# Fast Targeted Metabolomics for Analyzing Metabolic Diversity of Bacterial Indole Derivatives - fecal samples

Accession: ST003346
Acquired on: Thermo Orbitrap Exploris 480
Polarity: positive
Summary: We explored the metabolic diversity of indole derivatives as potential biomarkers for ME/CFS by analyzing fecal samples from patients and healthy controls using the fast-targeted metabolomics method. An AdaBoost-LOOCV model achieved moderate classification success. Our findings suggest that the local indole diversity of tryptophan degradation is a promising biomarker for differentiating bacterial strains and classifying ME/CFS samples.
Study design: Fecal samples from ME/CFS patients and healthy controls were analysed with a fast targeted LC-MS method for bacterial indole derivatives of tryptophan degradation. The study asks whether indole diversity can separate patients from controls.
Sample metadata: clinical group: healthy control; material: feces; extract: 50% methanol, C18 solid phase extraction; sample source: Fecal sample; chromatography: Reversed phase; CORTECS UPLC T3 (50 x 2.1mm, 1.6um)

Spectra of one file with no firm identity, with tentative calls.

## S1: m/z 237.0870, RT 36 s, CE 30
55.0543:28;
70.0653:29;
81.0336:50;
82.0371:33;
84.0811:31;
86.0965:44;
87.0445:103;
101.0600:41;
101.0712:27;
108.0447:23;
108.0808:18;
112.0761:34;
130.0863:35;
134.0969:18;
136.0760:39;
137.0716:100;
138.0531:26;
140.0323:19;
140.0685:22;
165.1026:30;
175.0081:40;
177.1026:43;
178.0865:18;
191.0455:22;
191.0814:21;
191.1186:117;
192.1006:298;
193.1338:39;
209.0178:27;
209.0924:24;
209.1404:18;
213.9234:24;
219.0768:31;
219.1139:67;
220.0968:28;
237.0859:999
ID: Neutral losses: H2O to 219.0768. Small ions: 137.0716 C7H9N2O+, 136.0760 C8H10NO+, 134.0969 C9H12N+, 112.0761 C6H10NO+, 108.0447 C6H6NO+, 101.0712 C4H9N2O+, 101.0600 C5H9O2+, 87.0445 C4H7O2+, 84.0811 C5H10N+, 81.0336 C5H5O+, 70.0653 C4H8N+, 55.0543 C4H7+. No confident formula. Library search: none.

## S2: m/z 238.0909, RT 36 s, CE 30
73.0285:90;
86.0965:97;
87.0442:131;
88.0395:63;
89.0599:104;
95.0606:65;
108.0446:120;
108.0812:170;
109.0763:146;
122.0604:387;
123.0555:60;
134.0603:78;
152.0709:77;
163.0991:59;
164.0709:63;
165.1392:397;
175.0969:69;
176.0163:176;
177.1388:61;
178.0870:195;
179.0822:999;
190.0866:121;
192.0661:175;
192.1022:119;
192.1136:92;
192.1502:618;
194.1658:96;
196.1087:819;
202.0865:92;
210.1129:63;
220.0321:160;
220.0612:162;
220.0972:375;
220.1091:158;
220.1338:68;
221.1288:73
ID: Small ions: 163.0991 C8H11N4+, 122.0604 C7H8NO+, 108.0812 C7H10N+, 108.0446 C6H6NO+, 89.0599 C4H9O2+, 88.0395 C3H6NO2+, 87.0442 C4H7O2+, 86.0965 C5H12N+, 73.0285 C3H5O2+. No confident formula. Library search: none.

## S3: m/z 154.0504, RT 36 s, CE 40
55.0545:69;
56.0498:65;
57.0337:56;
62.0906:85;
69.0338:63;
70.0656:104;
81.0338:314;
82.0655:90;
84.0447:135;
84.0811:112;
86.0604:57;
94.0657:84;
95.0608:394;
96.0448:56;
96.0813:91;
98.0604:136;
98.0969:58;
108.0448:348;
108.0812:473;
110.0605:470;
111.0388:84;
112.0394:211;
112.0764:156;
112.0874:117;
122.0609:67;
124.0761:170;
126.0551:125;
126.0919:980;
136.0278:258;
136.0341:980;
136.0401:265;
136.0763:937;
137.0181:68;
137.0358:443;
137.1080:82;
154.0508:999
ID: Ion C7H8NO3+, likely [M+H]+ of C7H7NO3; structure open.

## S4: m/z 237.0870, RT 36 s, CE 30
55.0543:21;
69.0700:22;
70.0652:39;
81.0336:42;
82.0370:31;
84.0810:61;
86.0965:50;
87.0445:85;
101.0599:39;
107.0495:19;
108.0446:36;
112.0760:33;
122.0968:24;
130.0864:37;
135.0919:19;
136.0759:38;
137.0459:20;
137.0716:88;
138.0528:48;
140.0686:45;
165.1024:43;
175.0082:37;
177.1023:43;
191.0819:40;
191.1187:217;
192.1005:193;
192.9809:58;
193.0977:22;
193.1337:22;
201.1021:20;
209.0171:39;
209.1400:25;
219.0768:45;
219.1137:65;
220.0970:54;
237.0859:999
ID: Neutral losses: H2O to 219.0768, CH2O2 to 191.0819, C5H7NO3 to 108.0446. Small ions: 137.0716 C7H9N2O+, 122.0968 C8H12N+, 112.0760 C6H10NO+, 108.0446 C6H6NO+, 107.0495 C7H7O+, 101.0599 C5H9O2+, 87.0445 C4H7O2+, 84.0810 C5H10N+, 81.0336 C5H5O+, 70.0652 C4H8N+, 69.0700 C5H9+, 55.0543 C4H7+. No confident formula. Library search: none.

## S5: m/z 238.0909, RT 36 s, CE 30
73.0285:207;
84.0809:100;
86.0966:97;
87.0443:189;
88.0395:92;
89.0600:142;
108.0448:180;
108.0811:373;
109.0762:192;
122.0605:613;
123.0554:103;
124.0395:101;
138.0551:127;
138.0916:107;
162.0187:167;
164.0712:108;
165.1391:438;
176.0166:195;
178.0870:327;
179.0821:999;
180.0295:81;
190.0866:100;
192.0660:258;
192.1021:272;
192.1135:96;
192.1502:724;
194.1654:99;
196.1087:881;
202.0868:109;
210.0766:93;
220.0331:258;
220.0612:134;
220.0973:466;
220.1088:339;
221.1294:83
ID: Small ions: 122.0605 C7H8NO+, 108.0811 C7H10N+, 108.0448 C6H6NO+, 89.0600 C4H9O2+, 88.0395 C3H6NO2+, 87.0443 C4H7O2+, 86.0966 C5H12N+, 84.0809 C5H10N+, 73.0285 C3H5O2+. No confident formula. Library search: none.

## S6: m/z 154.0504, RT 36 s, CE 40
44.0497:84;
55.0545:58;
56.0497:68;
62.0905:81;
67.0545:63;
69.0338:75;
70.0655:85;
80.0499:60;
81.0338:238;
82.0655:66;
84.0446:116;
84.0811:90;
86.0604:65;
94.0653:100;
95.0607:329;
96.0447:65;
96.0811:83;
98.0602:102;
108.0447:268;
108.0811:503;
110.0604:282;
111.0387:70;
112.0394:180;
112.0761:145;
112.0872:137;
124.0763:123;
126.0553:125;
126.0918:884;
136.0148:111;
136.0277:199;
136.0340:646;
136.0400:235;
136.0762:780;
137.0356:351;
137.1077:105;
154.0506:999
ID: Ion C7H8NO3+, likely [M+H]+ of C7H7NO3; structure open.

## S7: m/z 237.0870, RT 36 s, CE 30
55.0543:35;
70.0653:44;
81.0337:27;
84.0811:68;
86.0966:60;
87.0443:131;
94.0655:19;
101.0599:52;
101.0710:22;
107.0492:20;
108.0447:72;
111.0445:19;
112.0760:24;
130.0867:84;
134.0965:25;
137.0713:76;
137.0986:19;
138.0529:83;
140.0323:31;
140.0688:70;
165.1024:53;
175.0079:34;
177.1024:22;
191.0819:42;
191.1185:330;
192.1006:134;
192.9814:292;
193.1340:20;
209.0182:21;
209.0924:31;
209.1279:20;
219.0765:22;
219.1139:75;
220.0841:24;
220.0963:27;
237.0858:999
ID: Neutral losses: CH2O2 to 191.0819, C5H7NO3 to 108.0447. Small ions: 137.0713 C7H9N2O+, 112.0760 C6H10NO+, 111.0445 C6H7O2+, 108.0447 C6H6NO+, 101.0599 C5H9O2+, 94.0655 C6H8N+, 87.0443 C4H7O2+, 84.0811 C5H10N+, 81.0337 C5H5O+, 70.0653 C4H8N+, 55.0543 C4H7+. No confident formula. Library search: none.

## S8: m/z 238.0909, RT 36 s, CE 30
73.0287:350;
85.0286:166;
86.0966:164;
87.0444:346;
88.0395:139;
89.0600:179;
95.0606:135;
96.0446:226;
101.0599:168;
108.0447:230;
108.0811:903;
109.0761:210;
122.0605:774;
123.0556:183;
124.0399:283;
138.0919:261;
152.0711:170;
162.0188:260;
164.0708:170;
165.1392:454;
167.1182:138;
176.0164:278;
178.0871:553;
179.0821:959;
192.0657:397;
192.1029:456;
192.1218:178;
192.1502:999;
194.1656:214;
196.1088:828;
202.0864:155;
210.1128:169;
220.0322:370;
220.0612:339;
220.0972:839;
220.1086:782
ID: Small ions: 152.0711 C8H10NO2+, 138.0919 C8H12NO+, 124.0399 C6H6NO2+, 122.0605 C7H8NO+, 108.0811 C7H10N+, 108.0447 C6H6NO+, 101.0599 C5H9O2+, 96.0446 C5H6NO+, 89.0600 C4H9O2+, 88.0395 C3H6NO2+, 87.0444 C4H7O2+, 86.0966 C5H12N+, 85.0286 C4H5O2+, 73.0287 C3H5O2+. No confident formula. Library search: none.

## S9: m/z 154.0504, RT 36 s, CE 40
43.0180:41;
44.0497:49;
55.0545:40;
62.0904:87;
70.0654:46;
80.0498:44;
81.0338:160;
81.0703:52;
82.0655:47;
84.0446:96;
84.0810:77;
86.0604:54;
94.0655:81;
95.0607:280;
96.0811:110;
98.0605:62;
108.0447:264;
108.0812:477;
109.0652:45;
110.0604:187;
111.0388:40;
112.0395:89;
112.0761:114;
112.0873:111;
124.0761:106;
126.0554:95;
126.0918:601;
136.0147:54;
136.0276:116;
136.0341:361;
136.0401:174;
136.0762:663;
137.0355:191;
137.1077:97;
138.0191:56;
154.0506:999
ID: Ion C7H8NO3+, likely [M+H]+ of C7H7NO3; structure open.

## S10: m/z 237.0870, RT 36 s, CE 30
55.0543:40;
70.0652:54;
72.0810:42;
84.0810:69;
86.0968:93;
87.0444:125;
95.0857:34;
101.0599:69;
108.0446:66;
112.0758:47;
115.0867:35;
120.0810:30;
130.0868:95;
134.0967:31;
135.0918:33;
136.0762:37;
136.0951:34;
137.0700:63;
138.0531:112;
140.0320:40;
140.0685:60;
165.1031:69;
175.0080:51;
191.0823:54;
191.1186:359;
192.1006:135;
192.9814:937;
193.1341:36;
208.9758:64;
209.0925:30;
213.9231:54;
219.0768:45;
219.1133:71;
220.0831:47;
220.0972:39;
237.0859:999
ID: Best ion formula, uncertain: C11H13N2O4+. The call may need more than this one scan.

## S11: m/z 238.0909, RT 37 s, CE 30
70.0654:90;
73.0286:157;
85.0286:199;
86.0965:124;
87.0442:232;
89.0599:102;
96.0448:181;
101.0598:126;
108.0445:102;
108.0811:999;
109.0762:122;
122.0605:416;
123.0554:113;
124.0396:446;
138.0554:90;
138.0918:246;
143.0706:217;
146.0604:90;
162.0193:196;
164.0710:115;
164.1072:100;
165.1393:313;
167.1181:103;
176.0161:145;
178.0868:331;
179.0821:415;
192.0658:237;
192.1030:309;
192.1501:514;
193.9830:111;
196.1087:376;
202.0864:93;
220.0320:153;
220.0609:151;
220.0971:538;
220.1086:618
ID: Small ions: 138.0918 C8H12NO+, 138.0554 C7H8NO2+, 124.0396 C6H6NO2+, 122.0605 C7H8NO+, 108.0811 C7H10N+, 101.0598 C5H9O2+, 96.0448 C5H6NO+, 89.0599 C4H9O2+, 87.0442 C4H7O2+, 86.0965 C5H12N+, 85.0286 C4H5O2+, 73.0286 C3H5O2+, 70.0654 C4H8N+. No confident formula. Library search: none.

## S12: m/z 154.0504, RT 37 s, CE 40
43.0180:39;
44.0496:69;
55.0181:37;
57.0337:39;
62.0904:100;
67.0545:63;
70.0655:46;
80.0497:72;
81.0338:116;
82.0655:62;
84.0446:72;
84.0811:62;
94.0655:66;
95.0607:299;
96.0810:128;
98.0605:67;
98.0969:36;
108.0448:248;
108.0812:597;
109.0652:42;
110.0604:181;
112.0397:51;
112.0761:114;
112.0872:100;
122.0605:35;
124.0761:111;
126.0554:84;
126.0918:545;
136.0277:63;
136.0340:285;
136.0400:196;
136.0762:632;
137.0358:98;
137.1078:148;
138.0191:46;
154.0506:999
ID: Neutral losses: H2O to 136.0400, CO to 126.0554, CO2 to 110.0604, CH2O2 to 108.0448. Small ions: 138.0191 C6H4NO3+, 126.0554 C6H8NO2+, 122.0605 C7H8NO+, 112.0397 C5H6NO2+, 110.0604 C6H8NO+, 108.0448 C6H6NO+, 98.0605 C5H8NO+, 94.0655 C6H8N+, 84.0446 C4H6NO+, 82.0655 C5H8N+, 81.0338 C5H5O+, 80.0497 C5H6N+, 67.0545 C5H7+, 57.0337 C3H5O+, 55.0181 C3H3O+, 44.0496 C2H6N+, 43.0180 C2H3O+. No confident formula. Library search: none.

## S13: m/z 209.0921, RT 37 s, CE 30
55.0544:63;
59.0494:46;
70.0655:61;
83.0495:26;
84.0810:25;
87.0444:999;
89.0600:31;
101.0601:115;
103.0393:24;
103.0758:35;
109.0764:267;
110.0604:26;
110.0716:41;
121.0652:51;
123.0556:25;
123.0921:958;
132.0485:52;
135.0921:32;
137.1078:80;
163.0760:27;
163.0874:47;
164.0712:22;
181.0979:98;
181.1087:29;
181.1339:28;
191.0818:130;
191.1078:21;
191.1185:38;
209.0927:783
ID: Ion C10H13N2O3+, likely [M+H]+ of C10H12N2O3; structure open.
Peak assignments: m/z 209.0927 C10H13N2O3+ precursor | m/z 191.0818 C10H11N2O2+ (loss of H2O) | m/z 181.0979 C9H13N2O2+ (loss of CO) | m/z 163.0874 C9H11N2O+ (loss of CH2O2) | m/z 137.1078 C8H13N2+ (loss of C2O3) | m/z 123.0921 C7H11N2+ (loss of C3H2O3) | m/z 121.0652 C8H9O+ (loss of C2H4N2O2) | m/z 109.0764 C6H9N2+ | m/z 101.0601 C5H9O2+ | m/z 87.0444 C4H7O2+ | m/z 70.0655 C4H8N+ | m/z 59.0494 C3H7O+ | m/z 55.0544 C4H7+

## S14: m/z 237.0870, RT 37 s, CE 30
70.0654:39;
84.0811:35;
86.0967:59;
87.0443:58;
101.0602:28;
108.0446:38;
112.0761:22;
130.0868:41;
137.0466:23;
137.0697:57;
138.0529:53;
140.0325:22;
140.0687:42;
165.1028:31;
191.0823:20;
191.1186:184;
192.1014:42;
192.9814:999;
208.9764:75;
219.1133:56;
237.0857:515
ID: Small ions: 87.0443 C4H7O2+. No confident formula. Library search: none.

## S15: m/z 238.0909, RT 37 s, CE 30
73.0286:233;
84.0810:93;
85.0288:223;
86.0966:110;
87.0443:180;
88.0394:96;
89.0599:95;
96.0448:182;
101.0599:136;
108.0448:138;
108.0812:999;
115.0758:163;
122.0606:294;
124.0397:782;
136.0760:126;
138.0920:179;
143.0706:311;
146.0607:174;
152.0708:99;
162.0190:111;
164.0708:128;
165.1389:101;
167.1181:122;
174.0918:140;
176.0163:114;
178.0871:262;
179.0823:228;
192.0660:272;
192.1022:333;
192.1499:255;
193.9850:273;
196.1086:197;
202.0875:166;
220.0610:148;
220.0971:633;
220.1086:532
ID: Small ions: 138.0920 C8H12NO+, 136.0760 C8H10NO+, 124.0397 C6H6NO2+, 122.0606 C7H8NO+, 108.0812 C7H10N+, 108.0448 C6H6NO+, 101.0599 C5H9O2+, 96.0448 C5H6NO+, 89.0599 C4H9O2+, 88.0394 C3H6NO2+, 87.0443 C4H7O2+, 86.0966 C5H12N+, 85.0288 C4H5O2+, 84.0810 C5H10N+, 73.0286 C3H5O2+. No confident formula. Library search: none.

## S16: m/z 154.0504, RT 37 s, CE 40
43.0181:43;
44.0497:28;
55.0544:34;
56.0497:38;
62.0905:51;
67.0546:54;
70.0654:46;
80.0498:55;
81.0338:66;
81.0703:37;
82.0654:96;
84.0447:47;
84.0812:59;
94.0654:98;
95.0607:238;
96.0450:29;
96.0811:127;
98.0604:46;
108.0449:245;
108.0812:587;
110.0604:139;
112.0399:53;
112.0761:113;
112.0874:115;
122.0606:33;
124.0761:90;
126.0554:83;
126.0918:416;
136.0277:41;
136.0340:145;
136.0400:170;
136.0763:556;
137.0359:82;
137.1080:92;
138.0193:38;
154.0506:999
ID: Ion C7H8NO3+, likely [M+H]+ of C7H7NO3; structure open.
